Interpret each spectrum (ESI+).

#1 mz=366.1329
Vs (60-100%): 150.0582 [C5H12NO2S+]
S (25-60%): 104.0533 [C4H10NS+]
M (5-25%): 56.0492 [C3H6N+], 61.0105 [C2H5S+], 102.0555 [C4H8NO2+], 133.0322 [C5H9O2S+], 151.0614
W (0-5%): 74.0233, 84.0440, 152.0559
Interpretation: [M+H]+ of C13H23N3O7S; a weak lead is Ser-Glu-Met, CSCCC(NC(=O)C(CCC(=O)O)NC(=O)C(N)CO)C(=O)O or something close to it. Elutes at 1.6 min.

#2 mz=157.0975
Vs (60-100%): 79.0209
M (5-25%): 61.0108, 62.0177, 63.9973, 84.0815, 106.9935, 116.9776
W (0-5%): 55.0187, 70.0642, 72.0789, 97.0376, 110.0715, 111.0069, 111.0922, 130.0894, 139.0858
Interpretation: Composition C7H13N2O2+; not identified further. This scan alone may not settle the call. Some main peaks are unassigned, so the spectrum may be mixed. Elutes at 1.6 min.

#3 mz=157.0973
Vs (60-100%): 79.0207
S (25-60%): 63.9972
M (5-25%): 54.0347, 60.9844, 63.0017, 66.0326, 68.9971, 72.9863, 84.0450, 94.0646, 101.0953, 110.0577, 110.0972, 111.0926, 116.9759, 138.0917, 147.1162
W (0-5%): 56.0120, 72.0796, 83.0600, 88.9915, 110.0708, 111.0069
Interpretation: Composition C7H13N2O2+; not identified further. This scan alone may not settle the call. Some main peaks are unassigned, so the spectrum may be mixed. Elutes at 1.6 min.

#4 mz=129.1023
Vs (60-100%): 72.0805 [C4H10N+], 84.0802 [C5H10N+]
S (25-60%): 55.0534 [C4H7+], 70.0652 [C4H8N+], 84.0440 [C4H6NO+]
M (5-25%): 68.0498 [C4H6N+], 68.9958, 72.0437 [C3H6NO+], 73.0834, 82.0672, 88.9805, 88.9911
Interpretation: Ion C6H13N2O+, likely [M+H]+ of C6H12N2O; structure open. Elutes at 1.6 min.

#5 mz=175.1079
Vs (60-100%): 72.0804 [C4H10N+]
M (5-25%): 55.0538 [C4H7+], 57.0564, 60.0441 [C2H6NO+], 70.0646 [C4H8N+], 84.0807 [C5H10N+], 86.0961 [C5H12N+]
W (0-5%): 56.0573, 73.0841, 130.0870 [C6H12NO2+]
Interpretation: [M+H]+ of C7H14N2O3; a weak lead is Gly-Val, CC(C)C(NC(=O)CN)C(=O)O or something close to it. Elutes at 1.6 min.
Candidates for C7H14N2O3 [M+H]+, with the chance of each: Gly-Val, CC(C)C(NC(=O)CN)C(=O)O (0.53); Glycylnorvaline, CCCC(NC(=O)CN)C(=O)O (0.04); other (0.43)

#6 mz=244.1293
Vs (60-100%): 70.0650 [C4H8N+], 72.0811 [C4H10N+], 84.0444 [C4H6NO+], 84.0804 [C5H10N+], 139.0503 [C6H7N2O2+], 209.0559
S (25-60%): 86.0962 [C5H12N+], 88.0393 [C3H6NO2+], 129.1033 [C6H13N2O+], 167.0444 [C7H7N2O3+], 181.0617 [C8H9N2O3+]
M (5-25%): 56.0507, 69.0689, 70.0286 [C3H4NO+], 71.0321, 74.0217, 82.0638, 83.0603 [C4H7N2+], 85.0388 [C3H5N2O+], 97.0374, 98.0470, 99.0073 [C4H3O3+], 110.0729, 111.0561 [C5H7N2O+], 115.0543 [C9H7+], 116.0332, 127.0881, 133.0603 [C4H9N2O3+], 134.0475, 136.0395 [C7H6NO2+], 153.0642, 155.0826 [C7H11N2O2+], 156.0774 [C6H10N3O2+], 163.0498 [C8H7N2O2+], 164.0338, 173.0914 [C7H13N2O3+]
Interpretation: Composition C10H18N3O4+; not identified further. Elutes at 1.6 min.

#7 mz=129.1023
Vs (60-100%): 70.0643 [C4H8N+], 72.0807 [C4H10N+], 84.0801 [C5H10N+]
S (25-60%): 83.0610 [C4H7N2+]
M (5-25%): 55.0537 [C4H7+], 70.0007, 82.0913, 84.0416, 84.0584, 88.9807, 108.0818, 110.0702
W (0-5%): 56.0491 [C3H6N+], 85.0498, 86.0551
Interpretation: Ion C6H13N2O+, likely [M+H]+ of C6H12N2O; structure open. This scan alone may not settle the call. Elutes at 1.7 min.

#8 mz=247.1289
Vs (60-100%): 72.0804 [C4H10N+], 86.0961 [C5H12N+]
M (5-25%): 55.0541 [C4H7+], 69.0695 [C5H9+], 87.0993, 130.0504 [C5H8NO3+], 133.0609 [C4H9N2O3+], 148.0607 [C5H10NO4+]
W (0-5%): 73.0838, 84.0440, 87.0552
Interpretation: [M+H]+ of C10H18N2O5; probably Val-Glu, CC(C)C(N)C(=O)NC(CCC(=O)O)C(=O)O or a near isomer. Likely class: Carboxylic acids and derivatives. Elutes at 1.7 min.
Candidates for C10H18N2O5 [M+H]+, with the chance of each: Val-Glu, CC(C)C(N)C(=O)NC(CCC(=O)O)C(=O)O (0.72); other (0.28)

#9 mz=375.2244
Vs (60-100%): 84.0805 [C5H10N+], 262.1401 [C10H20N3O5+]
S (25-60%): 86.0961 [C5H12N+], 129.1026 [C6H13N2O+], 147.1131 [C6H15N2O2+]
M (5-25%): 69.0699 [C5H9+], 70.0638, 72.0807 [C4H10N+], 84.0438 [C4H6NO+], 101.1089, 110.0709 [C5H8N3+], 130.0859 [C6H12NO2+], 157.1090 [C6H13N4O+], 201.1232 [C9H17N2O3+], 226.1186 [C10H16N3O3+], 229.1183 [C10H17N2O4+], 244.1297 [C10H18N3O4+], 245.1149, 246.1449 [C10H20N3O4+], 263.1408, 375.2238 [C16H31N4O6+ precursor]
W (0-5%): 56.0495 [C3H6N+], 70.0272, 74.0598, 85.0834, 116.0696, 130.0494, 130.1063, 183.1126 [C9H15N2O2+], 187.1067, 200.1430, 225.1709, 241.0822, 258.1084, 288.2030
Interpretation: Ion C16H31N4O6+, likely [M+H]+ of C16H30N4O6; structure open. Elutes at 1.7 min.
Candidates for C16H30N4O6 [M+H]+, with the chance of each: isoleucylaspartyllysine, CCC(C)C(N)C(=O)NC(CC(=O)O)C(=O)NC(CCCCN)C(=O)O (0.24); leucylaspartyllysine, CC(C)CC(N)C(=O)NC(CC(=O)O)C(=O)NC(CCCCN)C(=O)O (0.07); other (0.69)

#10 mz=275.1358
Vs (60-100%): 70.0647 [C4H8N+], 72.0807 [C4H10N+]
S (25-60%): 84.0438 [C4H6NO+], 84.0804 [C5H10N+], 130.0499 [C5H8NO3+], 175.1190 [C6H15N4O2+], 275.1353 [C10H19N4O5+ precursor]
M (5-25%): 55.0175 [C3H3O+], 55.0544 [C4H7+], 56.0493 [C3H6N+], 60.0441 [C2H6NO+], 60.0555, 68.0494 [C4H6N+], 88.0748, 95.0608 [C5H7N2+], 97.0282 [C5H5O2+], 101.0236 [C4H5O3+], 102.0555 [C4H8NO2+], 110.0714 [C5H8N3+], 112.0864 [C5H10N3+], 113.0715 [C5H9N2O+], 115.0878, 116.0707 [C5H10NO2+], 129.1020 [C6H13N2O+], 140.0815 [C6H10N3O+], 144.0663 [C6H10NO3+], 152.0703 [C8H10NO2+], 158.0923 [C6H12N3O2+], 187.1071 [C8H15N2O3+], 194.0929 [C9H12N3O2+], 197.0923 [C9H13N2O3+], 198.0773, 215.1021 [C9H15N2O4+], 216.0872 [C9H14NO5+], 234.1444, 240.0966
Interpretation: [M+H]+ of C10H18N4O5; a weak lead is 5-carbamimidamido-2-(3-carboxypropanoylamino)pentanoic acid, NC(N)=NCCCC(NC(=O)CCC(=O)O)C(=O)O or something close to it. Elutes at 1.7 min.

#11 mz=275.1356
Vs (60-100%): 70.0646 [C4H8N+]
S (25-60%): 72.0802 [C4H10N+], 112.0867 [C5H10N3+], 175.1194 [C6H15N4O2+], 275.1348 [C10H19N4O5+ precursor]
M (5-25%): 55.0177 [C3H3O+], 55.0531, 60.0429, 60.0552, 71.0485 [C4H7O+], 74.0236 [C2H4NO2+], 81.0336 [C5H5O+], 84.0437 [C4H6NO+], 84.0803 [C5H10N+], 86.0955, 95.0606 [C5H7N2+], 97.0286 [C5H5O2+], 115.0878, 116.0711 [C5H10NO2+], 118.0506 [C4H8NO3+], 129.1017 [C6H13N2O+], 130.0501 [C5H8NO3+], 130.0975 [C5H12N3O+], 142.0509 [C6H8NO3+], 154.0859 [C8H12NO2+], 158.0927 [C6H12N3O2+], 187.1087 [C8H15N2O3+], 194.0923 [C9H12N3O2+], 197.0940, 198.0761 [C9H12NO4+], 212.1028 [C9H14N3O3+], 216.0871 [C9H14NO5+], 222.0885 [C10H12N3O3+], 238.0709, 240.0983 [C10H14N3O4+]
W (0-5%): 147.1134 [C6H15N2O2+]
Interpretation: [M+H]+ of C10H18N4O5; a weak lead is 5-carbamimidamido-2-(3-carboxypropanoylamino)pentanoic acid, NC(N)=NCCCC(NC(=O)CCC(=O)O)C(=O)O or something close to it. Likely class: Carboxylic acids and derivatives. Elutes at 1.7 min.

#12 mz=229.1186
Vs (60-100%): 169.0976 [C8H13N2O2+]
S (25-60%): 72.0810 [C4H10N+], 86.0959 [C5H12N+], 141.1023 [C7H13N2O+]
M (5-25%): 54.0336 [C3H4N+], 57.0568, 58.0644 [C3H8N+], 60.0556, 69.0449 [C3H5N2+], 84.0821, 87.0532, 98.0595 [C5H8NO+], 98.1012, 99.0554 [C4H7N2O+], 104.0530, 110.0716, 116.0707 [C5H10NO2+], 129.1013, 150.0568, 170.1012, 183.1073, 211.1194
W (0-5%): 61.0112, 70.0281 [C3H4NO+], 71.0468, 85.0469, 88.0368, 95.0595 [C5H7N2+], 109.0404 [C5H5N2O+], 111.0544 [C5H7N2O+], 111.0645, 111.0757, 146.1275, 168.0473, 196.0894, 199.1073 [C9H15N2O3+]
Interpretation: Best ion formula, uncertain: C10H17N2O4+. Likely class: Carboxylic acids and derivatives. Elutes at 1.7 min.
Candidates for C10H16N2O4 [M+H]+, with the chance of each: CC(C)CC1NC(=O)C(CC(=O)O)NC1=O (0.09); COC(=O)C(C)N1C(=O)NC(C(C)C)C1=O (0.04); other (0.87)

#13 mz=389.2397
Vs (60-100%): 84.0803 [C5H10N+], 86.0960 [C5H12N+], 147.1131 [C6H15N2O2+]
S (25-60%): 84.0436 [C4H6NO+], 129.1019 [C6H13N2O+], 130.0862 [C6H12NO2+], 215.1389 [C10H19N2O3+], 258.1458 [C11H20N3O4+], 276.1556 [C11H22N3O5+]
M (5-25%): 69.0694 [C5H9+], 85.0831, 87.0992, 101.1074 [C5H13N2+], 102.0558 [C4H8NO2+], 130.0494 [C5H8NO3+], 240.1336 [C11H18N3O3+], 243.1339 [C11H19N2O4+], 389.2378 [C17H33N4O6+ precursor]
W (0-5%): 56.0490, 70.0652, 72.0802, 85.0462, 130.1062, 147.0772 [C5H11N2O3+], 148.1171, 209.0542, 242.0875, 244.1378, 259.1496
Interpretation: [M+H]+ of C17H32N4O6; a weak lead is glutamylleucyllysine, CC(C)CC(NC(=O)C(N)CCC(=O)O)C(=O)NC(CCCCN)C(=O)O or something close to it. Elutes at 1.7 min.
Candidates for C17H32N4O6 [M+H]+, with the chance of each: glutamylleucyllysine, CC(C)CC(NC(=O)C(N)CCC(=O)O)C(=O)NC(CCCCN)C(=O)O (0.21); leucylglutamyllysine, CC(C)CC(N)C(=O)NC(CCC(=O)O)C(=O)NC(CCCCN)C(=O)O (0.09); glutamylisoleucyllysine, CCC(C)C(NC(=O)C(N)CCC(=O)O)C(=O)NC(CCCCN)C(=O)O (0.06); IEK, CCC(C)C(N)C(=O)NC(CCC(=O)O)C(=O)NC(CCCCN)C(=O)O (0.04); other (0.60)

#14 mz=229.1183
Vs (60-100%): 70.0649 [C4H8N+], 86.0958 [C5H12N+]
S (25-60%): 141.1010, 169.0947, 170.1013
M (5-25%): 47.9941, 55.0535 [C4H7+], 58.0656 [C3H8N+], 61.0098, 68.0464, 69.0703 [C5H9+], 71.0600 [C3H7N2+], 72.0802 [C4H10N+], 80.0496 [C5H6N+], 82.0569, 84.0443 [C4H6NO+], 84.0626, 84.0813 [C5H10N+], 87.0443 [C4H7O2+], 98.0618, 100.0751 [C5H10NO+], 101.0027, 111.0560 [C5H7N2O+], 118.0703, 129.1025 [C6H13N2O+], 133.0300, 135.0713, 137.0277, 142.1037, 143.0822 [C6H11N2O2+], 155.1153, 167.1216, 169.0602 [C7H9N2O3+], 169.1106, 210.0779, 211.1169
Interpretation: Best ion formula, uncertain: C10H17N2O4+. Elutes at 1.7 min.

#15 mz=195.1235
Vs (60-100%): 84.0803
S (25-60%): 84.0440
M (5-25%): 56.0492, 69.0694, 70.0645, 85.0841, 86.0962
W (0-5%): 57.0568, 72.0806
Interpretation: Low-mass fragments fit 86.0962 C5H12N+, 84.0803 C5H10N+, 84.0440 C4H6NO+, 56.0492 C3H6N+. Often a marker: 86.0962 (leucine or isoleucine immonium), 84.0803 (lysine or pipecolate immonium), 84.0440 (glutamate or glutamine fragment); isomers are possible. Formula candidates: C9H15N4O+ (71% of fragment height). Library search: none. Elutes at 1.7 min.

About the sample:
Species: Pseudomonas aeruginosa
Acquired on: timsTOF Pro
Study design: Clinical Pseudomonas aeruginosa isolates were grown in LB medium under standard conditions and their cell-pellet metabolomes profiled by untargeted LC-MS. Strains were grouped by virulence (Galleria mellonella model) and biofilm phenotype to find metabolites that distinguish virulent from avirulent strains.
Sample metadata: strain: isolate CH2682; method: reversed-phase C18 LC-MS, ESI positive, timsTOF Pro; time: grown to OD600 about 2; extract: methanol; medium: LB medium; material: bacterial cell pellet
Dataset: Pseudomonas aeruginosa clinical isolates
